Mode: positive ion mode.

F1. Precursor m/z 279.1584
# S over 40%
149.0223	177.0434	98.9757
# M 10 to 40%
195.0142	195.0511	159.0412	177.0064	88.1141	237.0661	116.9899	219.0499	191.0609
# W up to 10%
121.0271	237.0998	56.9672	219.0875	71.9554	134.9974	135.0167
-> Ion C16H23O4+, likely [M+H]+ of C16H22O4; structure open. Some main peaks are unassigned, so the spectrum may be mixed. Observed at 526 s.

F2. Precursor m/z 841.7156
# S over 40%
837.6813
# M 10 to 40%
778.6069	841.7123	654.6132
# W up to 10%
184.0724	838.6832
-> Best ion formula, uncertain: C49H98N2O6P+. Some main peaks are unassigned, so the spectrum may be mixed. Observed at 514 s.

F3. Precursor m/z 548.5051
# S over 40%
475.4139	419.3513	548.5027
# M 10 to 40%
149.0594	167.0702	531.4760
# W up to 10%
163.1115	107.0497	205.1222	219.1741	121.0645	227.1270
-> [M+NH4]+ of C35H62O3; probably Irganox 1076, CCCCCCCCCCCCCCCCCCOC(=O)CCc1cc(C(C)(C)C)c(O)c(C(C)(C)C)c1 or a near isomer. Likely class: Fatty Acyls. (p = 0.77). Observed at 489 s.
Fragment ions: 149.0594: C9H9O2+ | 163.1115: C11H15O+ | 167.0702: C9H11O3+ | 419.3513: C27H47O3+ | 475.4139: C31H55O3+ | 531.4760: C35H63O3+ | 548.5027: C35H66NO3+ (precursor)
Chance of each structure for C35H62O3 [M+NH4]+: Irganox 1076, CCCCCCCCCCCCCCCCCCOC(=O)CCc1cc(C(C)(C)C)c(O)c(C(C)(C)C)c1: 0.77 | octadecyl 3-(2,3-ditert-butyl-4-hydroxyphenyl)propanoate, CCCCCCCCCCCCCCCCCCOC(=O)CCc1ccc(O)c(C(C)(C)C)c1C(C)(C)C: 0.03 | not listed: 0.20

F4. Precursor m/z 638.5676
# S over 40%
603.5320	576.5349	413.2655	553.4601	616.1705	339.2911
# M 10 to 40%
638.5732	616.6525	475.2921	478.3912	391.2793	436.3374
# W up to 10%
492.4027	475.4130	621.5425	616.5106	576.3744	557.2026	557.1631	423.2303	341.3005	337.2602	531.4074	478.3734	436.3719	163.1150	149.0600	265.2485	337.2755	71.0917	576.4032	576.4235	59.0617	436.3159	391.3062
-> Best ion formula, uncertain: C39H76NO5+. This scan alone may not settle the call. Some main peaks are unassigned, so the spectrum may be mixed. Observed at 496 s.

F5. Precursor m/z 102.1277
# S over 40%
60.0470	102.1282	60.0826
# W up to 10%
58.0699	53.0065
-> Best ion formula, uncertain: C6H16N+. Some main peaks are unassigned, so the spectrum may be mixed. Observed at 495 s.

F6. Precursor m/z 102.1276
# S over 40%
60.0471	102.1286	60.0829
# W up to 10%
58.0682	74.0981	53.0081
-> Best ion formula, uncertain: C6H16N+. Some main peaks are unassigned, so the spectrum may be mixed. Observed at 508 s.

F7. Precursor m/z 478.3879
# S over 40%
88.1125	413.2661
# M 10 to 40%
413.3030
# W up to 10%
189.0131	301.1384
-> The ion is C29H52NO4+. This scan alone may not settle the call. Some main peaks are unassigned, so the spectrum may be mixed. Observed at 510 s.

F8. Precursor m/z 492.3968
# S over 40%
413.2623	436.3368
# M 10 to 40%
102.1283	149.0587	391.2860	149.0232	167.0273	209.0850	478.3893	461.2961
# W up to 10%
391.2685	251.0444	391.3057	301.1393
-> Neutral losses: C4H8 to 436.3368. Low-mass fragments fit 102.1283 C6H16N+. No formula scored well. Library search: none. Observed at 496 s.

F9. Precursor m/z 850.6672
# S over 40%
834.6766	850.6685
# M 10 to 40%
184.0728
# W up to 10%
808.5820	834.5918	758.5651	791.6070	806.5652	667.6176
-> Best ion formula, uncertain: C50H93NO7P+. This scan alone may not settle the call. Observed at 507 s.

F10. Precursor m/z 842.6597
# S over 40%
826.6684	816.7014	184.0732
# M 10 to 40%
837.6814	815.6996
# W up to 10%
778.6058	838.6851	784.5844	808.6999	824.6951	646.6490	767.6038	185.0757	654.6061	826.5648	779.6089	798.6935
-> Best ion formula, uncertain: C48H93NO8P+. This scan alone may not settle the call. Observed at 510 s.

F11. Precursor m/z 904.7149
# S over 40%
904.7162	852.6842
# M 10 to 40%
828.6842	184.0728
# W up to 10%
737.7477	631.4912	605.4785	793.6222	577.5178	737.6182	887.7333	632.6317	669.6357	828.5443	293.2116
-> Tentatively the lipid PC O-46:6 (C54H98NO7P, [M+H]+). (p = 0.64). Observed at 538 s.
Fragment ions: 184.0728: C5H15NO4P+ | 828.6842: C48H95NO7P+ | 852.6842: C50H95NO7P+ | 904.7162: C54H99NO7P+ (precursor)

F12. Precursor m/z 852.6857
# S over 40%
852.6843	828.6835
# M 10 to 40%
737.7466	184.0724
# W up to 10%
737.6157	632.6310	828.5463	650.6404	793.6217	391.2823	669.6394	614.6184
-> Best ion formula, uncertain: C50H95NO7P+. Observed at 538 s.

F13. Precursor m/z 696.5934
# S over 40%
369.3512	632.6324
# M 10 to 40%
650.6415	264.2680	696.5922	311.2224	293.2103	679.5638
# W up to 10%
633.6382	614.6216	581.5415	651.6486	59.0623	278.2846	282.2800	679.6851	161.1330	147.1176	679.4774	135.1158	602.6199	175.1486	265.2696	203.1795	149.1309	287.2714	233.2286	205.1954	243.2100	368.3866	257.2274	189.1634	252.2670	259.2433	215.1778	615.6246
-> Ion C45H78NO4+, likely [M+NH4]+ of C45H74O4; structure open. Likely class: Steroids and steroid derivatives. This scan alone may not settle the call. (p = 0.90). Observed at 532 s.
Fragment ions: 264.2680: C18H34N+ | 278.2846: C19H36N+ | 293.2103: C18H29O3+ | 311.2224: C18H31O4+ | 369.3512: C27H45+ | 679.5638: C45H75O4+ | 696.5922: C45H78NO4+ (precursor)

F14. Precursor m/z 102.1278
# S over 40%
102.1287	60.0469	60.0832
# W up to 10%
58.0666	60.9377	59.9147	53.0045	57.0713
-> Best ion formula, uncertain: C6H16N+. Observed at 528 s.

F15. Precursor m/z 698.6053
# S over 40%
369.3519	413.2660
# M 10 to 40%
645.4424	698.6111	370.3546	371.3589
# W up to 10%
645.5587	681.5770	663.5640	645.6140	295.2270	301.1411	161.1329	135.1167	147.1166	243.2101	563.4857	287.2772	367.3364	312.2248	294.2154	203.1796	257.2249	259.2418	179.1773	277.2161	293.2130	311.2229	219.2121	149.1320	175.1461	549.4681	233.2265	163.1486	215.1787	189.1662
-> The ion is C45H80NO4+. This scan alone may not settle the call. Observed at 530 s.

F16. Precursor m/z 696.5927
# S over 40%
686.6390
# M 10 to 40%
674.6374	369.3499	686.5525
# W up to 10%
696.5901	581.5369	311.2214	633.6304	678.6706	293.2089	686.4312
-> The ion is C45H78NO4+. This scan alone may not settle the call. Some main peaks are unassigned, so the spectrum may be mixed. Observed at 547 s.

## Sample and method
Organism or sample type: Homo sapiens
Sample metadata: material: plasma
Dataset: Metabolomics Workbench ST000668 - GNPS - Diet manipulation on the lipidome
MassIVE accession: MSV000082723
